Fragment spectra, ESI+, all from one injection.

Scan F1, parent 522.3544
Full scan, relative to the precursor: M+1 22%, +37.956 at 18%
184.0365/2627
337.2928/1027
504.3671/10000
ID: Ion formula probably C26H53NO7P+. Much of the strong signal is not assigned to this ion. It comes off at 89.2 min. Energy setting: 35.

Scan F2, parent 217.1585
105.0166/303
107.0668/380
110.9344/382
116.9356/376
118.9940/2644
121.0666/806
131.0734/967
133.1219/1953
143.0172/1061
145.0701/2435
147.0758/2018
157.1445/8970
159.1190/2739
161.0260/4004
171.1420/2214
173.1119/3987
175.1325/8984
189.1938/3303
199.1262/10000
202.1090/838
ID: No confident formula. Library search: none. It comes off at 91.0 min. Energy setting: 35.

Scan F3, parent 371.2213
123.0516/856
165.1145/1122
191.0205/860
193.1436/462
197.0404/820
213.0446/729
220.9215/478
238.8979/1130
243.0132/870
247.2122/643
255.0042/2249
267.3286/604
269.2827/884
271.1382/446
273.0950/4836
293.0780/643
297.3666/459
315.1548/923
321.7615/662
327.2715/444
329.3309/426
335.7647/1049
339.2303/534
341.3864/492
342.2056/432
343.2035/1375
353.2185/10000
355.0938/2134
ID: Ion formula probably C23H31O4+. Much of the strong signal is not assigned to this ion. It comes off at 88.5 min. Energy setting: 35.

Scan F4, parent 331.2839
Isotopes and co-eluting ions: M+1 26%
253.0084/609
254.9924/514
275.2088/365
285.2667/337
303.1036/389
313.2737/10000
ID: Ion formula probably C19H39O4+. It comes off at 90.4 min. Energy setting: 35.
Peak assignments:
313.2737 C19H37O3+ (H2O lost)

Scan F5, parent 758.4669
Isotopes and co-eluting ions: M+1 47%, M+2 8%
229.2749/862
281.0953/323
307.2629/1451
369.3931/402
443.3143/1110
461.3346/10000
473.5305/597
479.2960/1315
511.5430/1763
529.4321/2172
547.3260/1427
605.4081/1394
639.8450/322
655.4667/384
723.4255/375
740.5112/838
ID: Ion formula probably C39H68NO13+. It comes off at 90.0 min. Energy setting: 35.
Peak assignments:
307.2629 C20H35O2+
443.3143 C28H43O4+
605.4081 C38H55NO5+•

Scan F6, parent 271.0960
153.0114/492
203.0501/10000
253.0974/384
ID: Ion formula probably C16H15O4+. The spectrum may be mixed. It comes off at 89.8 min. Energy setting: 35.
Structure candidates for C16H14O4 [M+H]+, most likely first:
28% Imperatorin, CC(C)=CCOc1c2occc2cc2ccc(=O)oc12
72% none of these

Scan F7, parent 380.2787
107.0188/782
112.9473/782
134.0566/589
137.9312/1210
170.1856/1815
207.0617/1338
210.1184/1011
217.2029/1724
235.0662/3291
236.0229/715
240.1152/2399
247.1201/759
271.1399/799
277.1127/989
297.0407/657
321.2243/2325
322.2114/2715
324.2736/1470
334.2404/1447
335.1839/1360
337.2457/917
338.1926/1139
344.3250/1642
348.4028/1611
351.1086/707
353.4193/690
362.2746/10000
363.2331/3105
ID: Ion formula probably C22H38NO4+. Much of the strong signal is not assigned to this ion. The spectrum may be mixed. It comes off at 91.0 min. Energy setting: 35.

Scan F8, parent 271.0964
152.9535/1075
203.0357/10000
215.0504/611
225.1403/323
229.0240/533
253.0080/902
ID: Ion C16H15O4+, likely [M+H]+ of C16H14O4; structure open. The spectrum may be mixed. It comes off at 90.5 min. Energy setting: 35.

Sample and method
Listed for the study as a whole: Petroselinum crispum, blank sample
Mass spectrometer: LTQ-FT (Thermo Fisher Scientific)
Sample: treatment: greenhouse grown; organism: Petroselinum crispum; tissue: shoot; cultivar: Paramount
Project: LC-MS analysis of parsley
